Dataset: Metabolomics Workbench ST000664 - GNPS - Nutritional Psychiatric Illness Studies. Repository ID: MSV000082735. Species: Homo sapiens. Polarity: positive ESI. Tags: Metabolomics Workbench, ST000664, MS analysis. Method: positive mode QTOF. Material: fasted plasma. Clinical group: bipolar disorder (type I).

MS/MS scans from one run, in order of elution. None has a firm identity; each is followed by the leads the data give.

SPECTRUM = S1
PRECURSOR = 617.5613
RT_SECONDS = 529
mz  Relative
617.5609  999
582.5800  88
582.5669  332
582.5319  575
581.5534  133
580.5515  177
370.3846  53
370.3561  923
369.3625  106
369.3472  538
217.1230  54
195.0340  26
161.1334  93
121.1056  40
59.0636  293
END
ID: Best ion formula, uncertain: C39H73N2O3+. Another ion of the same compound would help confirm this.
Fragment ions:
m/z 617.5609 C39H73N2O3+ precursor
m/z 369.3472 C22H45N2O2+
m/z 217.1230 C14H17O2+
m/z 161.1334 C12H17+

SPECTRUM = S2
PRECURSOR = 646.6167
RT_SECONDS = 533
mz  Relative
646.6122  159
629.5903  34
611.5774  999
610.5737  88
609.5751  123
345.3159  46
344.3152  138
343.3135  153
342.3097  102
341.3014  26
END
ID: Formula candidates: C42H80NO3+, score 0.25.

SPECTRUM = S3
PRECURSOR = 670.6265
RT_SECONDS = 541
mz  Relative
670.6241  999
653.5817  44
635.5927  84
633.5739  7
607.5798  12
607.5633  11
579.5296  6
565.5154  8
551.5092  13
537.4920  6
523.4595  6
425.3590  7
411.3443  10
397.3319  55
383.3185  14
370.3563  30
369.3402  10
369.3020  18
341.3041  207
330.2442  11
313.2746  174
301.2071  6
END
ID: Best ion formula, uncertain: C41H82NO5+.

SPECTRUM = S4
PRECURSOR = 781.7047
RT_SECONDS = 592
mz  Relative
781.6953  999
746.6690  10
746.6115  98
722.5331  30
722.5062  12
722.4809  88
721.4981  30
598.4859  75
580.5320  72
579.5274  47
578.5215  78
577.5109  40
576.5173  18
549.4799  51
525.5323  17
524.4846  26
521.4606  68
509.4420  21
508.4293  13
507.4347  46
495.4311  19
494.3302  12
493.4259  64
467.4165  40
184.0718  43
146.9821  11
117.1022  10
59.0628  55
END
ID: Mass differences fit H2O + NH3 to 746.6690. Low-mass fragments fit 117.1022 C5H13N2O+.

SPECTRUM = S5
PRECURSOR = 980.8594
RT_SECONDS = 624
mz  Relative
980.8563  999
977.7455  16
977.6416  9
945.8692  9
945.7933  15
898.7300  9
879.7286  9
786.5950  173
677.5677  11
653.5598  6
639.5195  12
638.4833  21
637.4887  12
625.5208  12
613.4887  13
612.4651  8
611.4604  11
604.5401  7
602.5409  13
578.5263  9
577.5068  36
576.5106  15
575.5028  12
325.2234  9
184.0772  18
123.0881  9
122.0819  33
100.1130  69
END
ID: Low-mass fragments fit 122.0819 C4H12NO3+, 100.1130 C6H14N+.

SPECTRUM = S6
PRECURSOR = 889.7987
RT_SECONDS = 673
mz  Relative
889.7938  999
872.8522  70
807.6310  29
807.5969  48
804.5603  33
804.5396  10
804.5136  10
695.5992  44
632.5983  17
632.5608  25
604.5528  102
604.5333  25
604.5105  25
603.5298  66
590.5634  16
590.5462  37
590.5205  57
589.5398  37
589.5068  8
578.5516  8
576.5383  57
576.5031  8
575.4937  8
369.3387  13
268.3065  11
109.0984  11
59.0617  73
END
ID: Best ion formula, uncertain: C55H105N2O6+. Another ion of the same compound would help confirm this.
Fragment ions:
m/z 889.7938 C55H105N2O6+ precursor
m/z 695.5992 C41H79N2O6+
m/z 632.5983 C41H78NO3+
m/z 632.5608 C40H74NO4+
m/z 604.5528 C35H74NO6+
m/z 604.5105 C38H68O5+•
m/z 603.5298 C34H71N2O6+
m/z 589.5398 C35H73O6+
m/z 578.5516 C37H72NO3+
m/z 576.5383 C37H70NO3+
m/z 576.5031 C36H66NO4+
m/z 369.3387 C23H45O3+

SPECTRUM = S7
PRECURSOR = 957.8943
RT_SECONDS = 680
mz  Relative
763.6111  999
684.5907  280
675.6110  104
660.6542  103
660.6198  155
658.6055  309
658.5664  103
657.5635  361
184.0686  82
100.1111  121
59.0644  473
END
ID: Best ion formula, uncertain: C61H117N2O5+. Another ion of the same compound would help confirm this.

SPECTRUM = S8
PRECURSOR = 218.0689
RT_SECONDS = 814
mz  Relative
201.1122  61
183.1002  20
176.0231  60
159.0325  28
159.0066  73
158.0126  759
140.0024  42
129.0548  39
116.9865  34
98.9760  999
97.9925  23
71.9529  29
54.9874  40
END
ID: Probably not a sample metabolite as such: calcium adduct ion, CaC7H16NO4+.

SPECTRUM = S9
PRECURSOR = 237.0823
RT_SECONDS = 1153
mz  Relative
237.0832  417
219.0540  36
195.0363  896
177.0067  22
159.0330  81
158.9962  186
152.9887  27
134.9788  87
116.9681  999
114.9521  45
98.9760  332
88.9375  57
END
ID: Probably not a sample metabolite as such: calcium adduct ion, CaC8H21O3S+.
